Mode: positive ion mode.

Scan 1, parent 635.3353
635.340: 46 "C30H47N6O9+ (precursor)"
633.356: 8
632.338: 9
362.208: 12
324.193: 9
315.176: 11
314.171: 100
296.164: 12 "C19H22NO2+"
263.138: 8 "C14H19N2O3+"
217.118: 19
Assignment: Tentative composition C30H47N6O9+. A better scan would help confirm this. tR 157 s.

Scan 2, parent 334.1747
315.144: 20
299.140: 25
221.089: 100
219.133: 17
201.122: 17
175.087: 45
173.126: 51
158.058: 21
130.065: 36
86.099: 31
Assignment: By mass alone: 130.065 C9H8N+. Possible markers: 130.065 (indole methylene). tR 156 s.

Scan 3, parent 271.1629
252.148: 8
225.157: 11 "C12H21N2O2+ loss of CH2O2"
217.126: 11
211.101: 10
158.103: 9
141.074: 9
140.070: 100 "C7H10NO2+"
130.083: 11
116.069: 21 "C5H10NO2+"
112.075: 27 "C6H10NO+"
Assignment: Ion C13H23N2O4+, likely [M+H]+ of C13H22N2O4; structure open. A better scan would help confirm this. tR 155 s.

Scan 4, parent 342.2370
342.238: 100 "C17H32N3O4+ (precursor)"
340.184: 8
305.211: 10
287.195: 7 "C14H27N2O4+ loss of C3H5N"
230.158: 10
229.153: 81 "C11H21N2O3+"
227.175: 5 "C12H23N2O2+"
211.142: 13 "C11H19N2O2+"
183.149: 8 "C10H19N2O+"
86.097: 12 "C5H12N+"
Assignment: Tentatively diprotin A, CCC(C)C(N)C(=O)N1CCCC1C(=O)NC(C(=O)O)C(C)CC or a related isomer (C17H31N3O4, [M+H]+). Likely class: Carboxylic acids and derivatives. tR 151 s.
Possible structures for C17H31N3O4 [M+H]+ (probability): diprotin A, CCC(C)C(N)C(=O)N1CCCC1C(=O)NC(C(=O)O)C(C)CC, p=0.31; Leu-Pro-Ile, CCC(C)C(NC(=O)C1CCCN1C(=O)C(N)CC(C)C)C(=O)O, p=0.06; Ile-Pro-Leu, CCC(C)C(N)C(=O)N1CCCC1C(=O)NC(CC(C)C)C(=O)O, p=0.04; CCC(C)C(N)C(=O)N1CCC(C(=O)NC(C(=O)O)C(C)C)CC1, p=0.04; not listed, p=0.55

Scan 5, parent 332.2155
332.213: 30
297.111: 22
221.092: 34
202.126: 20
201.122: 100 "C9H17N2O3+"
173.128: 88 "C8H17N2O2+"
132.102: 36 "C6H14NO2+"
130.068: 17
116.071: 28 "C5H10NO2+"
86.098: 70
Assignment: Ion C15H30N3O5+, likely [M+H]+ of C15H29N3O5; structure open. A better scan would help confirm this. tR 150 s.
Possible structures for C15H29N3O5 [M+H]+ (probability): Ser-Leu-Leu, CC(C)CC(NC(=O)C(CC(C)C)NC(=O)C(N)CO)C(=O)O, p=0.14; Ser-Ile-Ile, CCC(C)C(NC(=O)C(NC(=O)C(N)CO)C(C)CC)C(=O)O, p=0.10; Ser-Ile-Leu, CCC(C)C(NC(=O)C(N)CO)C(=O)NC(CC(C)C)C(=O)O, p=0.08; Ser-Leu-Ile, CCC(C)C(NC(=O)C(CC(C)C)NC(=O)C(N)CO)C(=O)O, p=0.05; Thr-Val-Leu, CC(C)CC(NC(=O)C(NC(=O)C(N)C(C)O)C(C)C)C(=O)O, p=0.05; not listed, p=0.58

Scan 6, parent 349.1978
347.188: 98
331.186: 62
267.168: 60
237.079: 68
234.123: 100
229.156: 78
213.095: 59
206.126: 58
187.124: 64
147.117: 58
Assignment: Tentative composition C20H29O5+. This ion alone may not settle the call. Much of the strong signal is not assigned to this ion. tR 156 s.

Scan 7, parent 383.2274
364.246: 14
269.166: 14
268.163: 62 "C13H22N3O3+"
263.138: 26 "C14H19N2O3+"
240.169: 35 "C12H22N3O2+"
155.081: 100 "C7H11N2O2+"
127.088: 61
123.055: 37 "C6H7N2O+"
116.071: 30 "C5H10NO2+"
86.098: 25
Assignment: Tentative composition C18H31N4O5+. tR 154 s.
Possible structures for C18H30N4O5 [M+H]+ (probability): CCC(C)C(NC(=O)C1CCCN1C(=O)CN)C(=O)N1CCCC1C(=O)O, p=0.15; CC(C)CC(NC(=O)C1CCCN1C(=O)CN)C(=O)N1CCCC1C(=O)O (in silico), p=0.03; not listed, p=0.82

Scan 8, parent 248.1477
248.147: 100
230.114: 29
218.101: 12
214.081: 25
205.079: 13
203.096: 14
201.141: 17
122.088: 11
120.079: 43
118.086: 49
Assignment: Tentative composition C11H22NO5+. A better scan would help confirm this. tR 149 s.

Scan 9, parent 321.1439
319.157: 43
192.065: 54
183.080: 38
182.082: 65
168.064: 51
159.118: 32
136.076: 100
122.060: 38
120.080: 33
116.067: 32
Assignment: Tentative composition C16H21N2O5+. tR 149 s.

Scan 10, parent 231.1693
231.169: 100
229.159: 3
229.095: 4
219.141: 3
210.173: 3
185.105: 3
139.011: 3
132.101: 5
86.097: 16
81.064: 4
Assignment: Ion C11H23N2O3+, likely [M+H]+ of C11H22N2O3; structure open. tR 150 s.

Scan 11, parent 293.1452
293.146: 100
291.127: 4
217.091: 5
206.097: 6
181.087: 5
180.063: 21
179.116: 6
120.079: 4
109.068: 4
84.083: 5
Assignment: Tentative composition C13H22N2NaO4+. This ion alone may not settle the call. tR 153 s.

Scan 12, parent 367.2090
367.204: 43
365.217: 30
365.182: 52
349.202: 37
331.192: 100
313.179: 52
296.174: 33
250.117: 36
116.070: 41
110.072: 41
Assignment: Tentative composition C20H31O6+. Much of the strong signal is not assigned to this ion. tR 156 s.

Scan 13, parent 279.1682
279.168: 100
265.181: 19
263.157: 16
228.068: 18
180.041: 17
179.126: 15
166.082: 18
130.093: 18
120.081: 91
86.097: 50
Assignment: Tentatively H-Leu-Phe-OH, CC(C)CC(N)C(=O)NC(Cc1ccccc1)C(=O)O or a related isomer (C15H22N2O3, [M+H]+). tR 153 s.

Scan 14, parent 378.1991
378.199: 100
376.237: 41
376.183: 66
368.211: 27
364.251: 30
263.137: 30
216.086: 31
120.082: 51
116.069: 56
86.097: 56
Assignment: Tentative composition C19H28N3O5+. A better scan would help confirm this. tR 151 s.

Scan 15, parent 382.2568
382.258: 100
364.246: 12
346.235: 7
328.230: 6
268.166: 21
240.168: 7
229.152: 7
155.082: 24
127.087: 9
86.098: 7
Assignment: Precursor loses H2O to 364.246, 2 H2O to 346.235. By mass alone: 127.087 C6H11N2O+. tR 150 s.

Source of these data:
Organism: Mus musculus
Instrument: maXis
Preparation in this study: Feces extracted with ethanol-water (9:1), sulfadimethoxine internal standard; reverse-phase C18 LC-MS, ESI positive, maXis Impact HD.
Strain: FVB
Extract: ethanol-water (9:1)
Genotype: Iga knockout
Health: FVB, NASH driven HCC, no IgA
Material: feces
Method: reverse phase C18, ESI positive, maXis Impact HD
Treatment: high-fat diet
Time: 5 months
Antibiotics: none
Data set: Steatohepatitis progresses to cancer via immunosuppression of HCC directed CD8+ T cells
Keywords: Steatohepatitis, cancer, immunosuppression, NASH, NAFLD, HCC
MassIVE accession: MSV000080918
